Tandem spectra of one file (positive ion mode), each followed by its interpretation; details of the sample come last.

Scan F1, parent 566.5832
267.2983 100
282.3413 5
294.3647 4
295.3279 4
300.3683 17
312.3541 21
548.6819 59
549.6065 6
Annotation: Ion formula C37H76NO2+; adduct and structure open. A better scan would help confirm this. Much of the strong signal is not assigned to this ion. Eluted at 63.5 min.

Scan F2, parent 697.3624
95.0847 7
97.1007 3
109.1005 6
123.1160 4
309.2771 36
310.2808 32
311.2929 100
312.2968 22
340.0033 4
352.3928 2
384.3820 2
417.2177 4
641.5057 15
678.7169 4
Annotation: Fragments with one fitting formula: 109.1005 C8H13+, 95.0847 C7H11+. Eluted at 63.6 min.

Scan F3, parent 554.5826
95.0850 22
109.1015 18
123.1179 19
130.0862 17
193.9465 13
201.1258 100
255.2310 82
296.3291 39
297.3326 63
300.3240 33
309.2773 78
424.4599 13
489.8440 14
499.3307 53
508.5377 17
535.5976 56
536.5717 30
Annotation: Ion formula probably C36H76NO2+. A better scan would help confirm this. Eluted at 63.6 min.

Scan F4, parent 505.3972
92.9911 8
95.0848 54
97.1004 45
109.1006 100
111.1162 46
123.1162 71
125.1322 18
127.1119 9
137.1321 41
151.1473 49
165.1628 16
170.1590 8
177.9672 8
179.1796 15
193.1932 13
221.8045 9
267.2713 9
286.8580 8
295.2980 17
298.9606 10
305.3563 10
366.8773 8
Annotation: Fragments with one fitting formula: 165.1628 C12H21+, 151.1473 C11H19+, 137.1321 C10H17+, 127.1119 C8H15O+, 125.1322 C9H17+, 123.1162 C9H15+, 111.1162 C8H15+, 109.1006 C8H13+, 97.1004 C7H13+, 95.0848 C7H11+. Tentative formulas, best first: C28H58O5P+, score 0.11. Eluted at 63.9 min.

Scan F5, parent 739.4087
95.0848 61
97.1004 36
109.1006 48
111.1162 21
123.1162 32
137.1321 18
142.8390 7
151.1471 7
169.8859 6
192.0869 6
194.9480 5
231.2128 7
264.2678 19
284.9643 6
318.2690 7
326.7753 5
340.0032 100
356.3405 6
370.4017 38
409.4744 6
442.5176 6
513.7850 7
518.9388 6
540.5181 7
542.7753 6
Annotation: Fragments with one fitting formula: 151.1471 C11H19+, 137.1321 C10H17+, 123.1162 C9H15+, 111.1162 C8H15+, 109.1006 C8H13+, 97.1004 C7H13+, 95.0848 C7H11+. Eluted at 64.0 min.

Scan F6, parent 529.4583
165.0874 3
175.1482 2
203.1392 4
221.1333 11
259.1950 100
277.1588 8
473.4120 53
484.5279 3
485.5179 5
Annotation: Ion formula C35H61O3+; adduct and structure open. A better scan would help confirm this. Much of the strong signal is not assigned to this ion. Eluted at 64.1 min.

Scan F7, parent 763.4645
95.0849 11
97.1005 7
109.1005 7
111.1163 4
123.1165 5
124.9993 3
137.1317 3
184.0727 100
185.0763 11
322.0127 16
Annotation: Fragments with one fitting formula: 109.1005 C8H13+, 97.1005 C7H13+, 95.0849 C7H11+. Eluted at 64.1 min.

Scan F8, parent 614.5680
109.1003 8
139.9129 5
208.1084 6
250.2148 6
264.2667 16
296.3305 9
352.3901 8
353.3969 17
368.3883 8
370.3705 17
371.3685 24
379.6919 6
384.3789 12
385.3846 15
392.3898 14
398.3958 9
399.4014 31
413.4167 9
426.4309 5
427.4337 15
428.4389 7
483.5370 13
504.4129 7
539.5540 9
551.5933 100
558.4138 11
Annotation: Ion formula probably C37H76NO5+. A better scan would help confirm this. Eluted at 64.2 min.

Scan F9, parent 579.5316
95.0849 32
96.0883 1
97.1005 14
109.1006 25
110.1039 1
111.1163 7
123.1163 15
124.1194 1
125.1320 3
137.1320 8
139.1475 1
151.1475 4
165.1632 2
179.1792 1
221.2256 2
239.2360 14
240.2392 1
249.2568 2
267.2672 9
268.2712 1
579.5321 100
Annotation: Ion formula probably C37H71O4+. Eluted at 64.2 min.
Peaks:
  m/z 95.0849 C7H11+
  m/z 97.1005 C7H13+
  m/z 109.1006 C8H13+
  m/z 111.1163 C8H15+
  m/z 123.1163 C9H15+
  m/z 125.1320 C9H17+
  m/z 137.1320 C10H17+
  m/z 151.1475 C11H19+
  m/z 165.1632 C12H21+
  m/z 221.2256 C16H29+
  m/z 239.2360 C16H31O+
  m/z 249.2568 C18H33+
  m/z 267.2672 C18H35O+
  m/z 579.5321 precursor

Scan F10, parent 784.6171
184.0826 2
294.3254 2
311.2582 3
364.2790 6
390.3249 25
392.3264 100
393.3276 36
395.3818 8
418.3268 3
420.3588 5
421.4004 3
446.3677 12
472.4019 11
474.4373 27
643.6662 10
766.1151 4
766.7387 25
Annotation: Ion formula probably C45H87NO7P+. Eluted at 64.3 min.
Peaks:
  m/z 392.3264 C21H47NO3P+

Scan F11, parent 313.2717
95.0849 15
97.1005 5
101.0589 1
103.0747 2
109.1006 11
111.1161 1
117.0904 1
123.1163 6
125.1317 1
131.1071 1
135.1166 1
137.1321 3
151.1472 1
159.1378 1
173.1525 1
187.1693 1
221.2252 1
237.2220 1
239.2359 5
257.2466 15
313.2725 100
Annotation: Probably MG 16:0, C19H38O4, as [M+H-H2O]+. Eluted at 64.3 min.
Peaks:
  m/z 95.0849 C7H11+
  m/z 97.1005 C7H13+
  m/z 103.0747 C5H11O2+
  m/z 109.1006 C8H13+
  m/z 111.1161 C8H15+
  m/z 117.0904 C6H13O2+
  m/z 123.1163 C9H15+
  m/z 125.1317 C9H17+
  m/z 135.1166 C10H15+
  m/z 137.1321 C10H17+
  m/z 151.1472 C11H19+
  m/z 159.1378 C9H19O2+
  m/z 173.1525 C10H21O2+
  m/z 187.1693 C11H23O2+
  m/z 221.2252 C16H29+
  m/z 239.2359 C16H31O+
  m/z 257.2466 C16H33O2+
  m/z 313.2725 precursor

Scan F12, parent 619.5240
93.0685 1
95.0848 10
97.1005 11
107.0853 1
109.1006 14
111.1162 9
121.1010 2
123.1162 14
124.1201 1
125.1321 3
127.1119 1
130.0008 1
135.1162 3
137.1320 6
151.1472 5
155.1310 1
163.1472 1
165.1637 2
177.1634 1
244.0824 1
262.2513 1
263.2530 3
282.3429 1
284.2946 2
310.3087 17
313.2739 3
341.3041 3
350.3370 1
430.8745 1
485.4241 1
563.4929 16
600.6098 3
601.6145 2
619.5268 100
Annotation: Ion formula probably C37H72NaO5+. This ion alone may not settle the call. Eluted at 64.4 min.
Peaks:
  m/z 93.0685 C7H9+
  m/z 95.0848 C7H11+
  m/z 97.1005 C7H13+
  m/z 107.0853 C8H11+
  m/z 109.1006 C8H13+
  m/z 111.1162 C8H15+
  m/z 121.1010 C9H13+
  m/z 123.1162 C9H15+
  m/z 125.1321 C9H17+
  m/z 127.1119 C8H15O+
  m/z 135.1162 C10H15+
  m/z 137.1320 C10H17+
  m/z 151.1472 C11H19+
  m/z 163.1472 C12H19+
  m/z 165.1637 C12H21+
  m/z 177.1634 C13H21+
  m/z 313.2739 C19H37O3+
  m/z 341.3041 C21H41O3+
  m/z 619.5268 precursor

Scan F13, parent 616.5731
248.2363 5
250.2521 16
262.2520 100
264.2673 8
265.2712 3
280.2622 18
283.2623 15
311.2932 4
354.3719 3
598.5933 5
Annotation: Tentative formulas, best first: C39H74N3O2+, score 0.11. Eluted at 64.4 min.

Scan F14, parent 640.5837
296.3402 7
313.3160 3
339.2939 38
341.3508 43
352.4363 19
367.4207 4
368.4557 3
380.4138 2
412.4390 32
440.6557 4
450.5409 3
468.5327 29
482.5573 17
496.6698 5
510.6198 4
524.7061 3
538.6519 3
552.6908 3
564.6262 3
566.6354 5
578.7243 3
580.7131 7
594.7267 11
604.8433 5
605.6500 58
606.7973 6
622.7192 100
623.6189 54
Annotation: Ion formula probably C39H78NO5+. Much of the strong signal is not assigned to this ion. Eluted at 64.5 min.

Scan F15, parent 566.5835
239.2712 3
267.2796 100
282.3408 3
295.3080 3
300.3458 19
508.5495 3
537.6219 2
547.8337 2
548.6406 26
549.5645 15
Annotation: Ion formula probably C37H76NO2+. A better scan would help confirm this. Much of the strong signal is not assigned to this ion. Eluted at 64.5 min.

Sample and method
Organism or sample type: Homo sapiens
Mass spectrometer: LTQ Orbitrap Velos
Treatment: icMERS-CoV infection
Material: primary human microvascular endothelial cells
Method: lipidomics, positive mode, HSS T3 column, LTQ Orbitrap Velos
Time: 36 h
Extract: MPLEx chloroform phase (lipids)
Study: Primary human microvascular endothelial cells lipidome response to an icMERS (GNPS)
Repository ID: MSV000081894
